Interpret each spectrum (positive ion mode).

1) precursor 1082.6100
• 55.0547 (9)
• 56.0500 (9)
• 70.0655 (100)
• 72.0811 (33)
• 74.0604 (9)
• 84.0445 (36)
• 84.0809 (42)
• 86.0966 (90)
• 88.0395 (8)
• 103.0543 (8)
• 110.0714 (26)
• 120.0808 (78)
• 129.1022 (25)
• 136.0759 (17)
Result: By mass alone: 136.0759 C8H10NO+, 129.1022 C6H13N2O+, 120.0808 C8H10N+, 110.0714 C5H8N3+, 103.0543 C8H7+, 88.0395 C3H6NO2+, 86.0966 C5H12N+, 84.0809 C5H10N+, 84.0445 C4H6NO+, 74.0604 C3H8NO+, 72.0811 C4H10N+, 70.0655 C4H8N+, 56.0500 C3H6N+, 55.0547 C4H7+. Possible markers: 136.0759 (tyrosine immonium), 120.0808 (phenylalanine immonium), 110.0714 (histidine immonium). No formula scored well. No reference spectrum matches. Retention 4.6 min.

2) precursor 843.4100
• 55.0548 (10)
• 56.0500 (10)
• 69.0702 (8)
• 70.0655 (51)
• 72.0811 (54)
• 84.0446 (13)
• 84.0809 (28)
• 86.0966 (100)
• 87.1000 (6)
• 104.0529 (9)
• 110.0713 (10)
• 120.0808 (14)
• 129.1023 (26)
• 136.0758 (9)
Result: By mass alone: 136.0758 C8H10NO+, 129.1023 C6H13N2O+, 120.0808 C8H10N+, 110.0713 C5H8N3+, 86.0966 C5H12N+, 84.0809 C5H10N+, 84.0446 C4H6NO+, 72.0811 C4H10N+, 70.0655 C4H8N+, 69.0702 C5H9+, 56.0500 C3H6N+, 55.0548 C4H7+. Possible markers: 86.0966 (leucine or isoleucine immonium), 84.0809 (lysine or pipecolate immonium), 70.0655 (proline immonium). No formula scored well. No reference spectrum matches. Retention 5.3 min.

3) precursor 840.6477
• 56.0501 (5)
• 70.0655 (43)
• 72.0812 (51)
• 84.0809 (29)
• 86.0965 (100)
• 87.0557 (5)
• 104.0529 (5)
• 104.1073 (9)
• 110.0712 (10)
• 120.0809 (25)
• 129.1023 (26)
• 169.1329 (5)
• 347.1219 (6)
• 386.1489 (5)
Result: By mass alone: 129.1023 C6H13N2O+, 120.0809 C8H10N+, 110.0712 C5H8N3+, 104.1073 C5H14NO+, 87.0557 C3H7N2O+, 86.0965 C5H12N+, 84.0809 C5H10N+, 72.0812 C4H10N+, 70.0655 C4H8N+, 56.0501 C3H6N+. Possible markers: 120.0809 (phenylalanine immonium), 86.0965 (leucine or isoleucine immonium), 84.0809 (lysine or pipecolate immonium). No formula scored well. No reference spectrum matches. Retention 6.0 min.

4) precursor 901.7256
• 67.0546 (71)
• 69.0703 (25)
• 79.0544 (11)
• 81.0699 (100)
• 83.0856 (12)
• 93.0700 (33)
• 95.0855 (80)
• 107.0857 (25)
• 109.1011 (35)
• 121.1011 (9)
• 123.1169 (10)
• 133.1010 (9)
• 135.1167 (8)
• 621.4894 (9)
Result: Ion formula probably C57H98NaO6+. Retention 10.4 min.
Peak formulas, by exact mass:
- 621.4894 = C41H65O4+
- 135.1167 = C10H15+
- 133.1010 = C10H13+
- 123.1169 = C9H15+
- 121.1011 = C9H13+
- 109.1011 = C8H13+
- 107.0857 = C8H11+
- 95.0855 = C7H11+
- 93.0700 = C7H9+
- 83.0856 = C6H11+
- 81.0699 = C6H9+
- 79.0544 = C6H7+
- 69.0703 = C5H9+
- 67.0546 = C5H7+

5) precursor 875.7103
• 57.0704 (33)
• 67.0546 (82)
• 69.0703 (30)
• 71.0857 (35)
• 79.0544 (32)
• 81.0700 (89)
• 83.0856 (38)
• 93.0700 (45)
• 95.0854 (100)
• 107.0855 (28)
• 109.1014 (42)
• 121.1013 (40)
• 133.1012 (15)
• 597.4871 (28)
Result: Ion formula probably C55H96NaO6+. Retention 10.8 min.
Peak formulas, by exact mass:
- 133.1012 = C10H13+
- 121.1013 = C9H13+
- 109.1014 = C8H13+
- 107.0855 = C8H11+
- 95.0854 = C7H11+
- 93.0700 = C7H9+
- 83.0856 = C6H11+
- 81.0700 = C6H9+
- 79.0544 = C6H7+
- 71.0857 = C5H11+
- 69.0703 = C5H9+
- 67.0546 = C5H7+
- 57.0704 = C4H9+

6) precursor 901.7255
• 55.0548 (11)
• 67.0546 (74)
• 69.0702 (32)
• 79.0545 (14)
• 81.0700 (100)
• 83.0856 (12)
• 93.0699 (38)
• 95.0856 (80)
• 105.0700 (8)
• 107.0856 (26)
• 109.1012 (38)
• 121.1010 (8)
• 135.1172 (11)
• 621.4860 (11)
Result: Ion formula probably C57H98NaO6+. Retention 10.9 min.
Peak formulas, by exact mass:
- 135.1172 = C10H15+
- 121.1010 = C9H13+
- 109.1012 = C8H13+
- 107.0856 = C8H11+
- 105.0700 = C8H9+
- 95.0856 = C7H11+
- 93.0699 = C7H9+
- 83.0856 = C6H11+
- 81.0700 = C6H9+
- 79.0545 = C6H7+
- 69.0702 = C5H9+
- 67.0546 = C5H7+
- 55.0548 = C4H7+

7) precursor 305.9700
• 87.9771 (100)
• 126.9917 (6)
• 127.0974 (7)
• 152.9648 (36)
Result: Reads as inorganic or metal-containing ion. (p = 0.65). Retention 11.2 min.

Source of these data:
Organism or sample type: Mus musculus
Mass spectrometer: Q Exactive
Preparation in this study: Organ samples extracted and analysed by untargeted LC-MS/MS on a Q Exactive, MS1 scan range m/z 100-1500.
Material: lung
Sex: female
Study: ABX 3D Mouse Plates 22-28
Tags: 3DMouse
MassIVE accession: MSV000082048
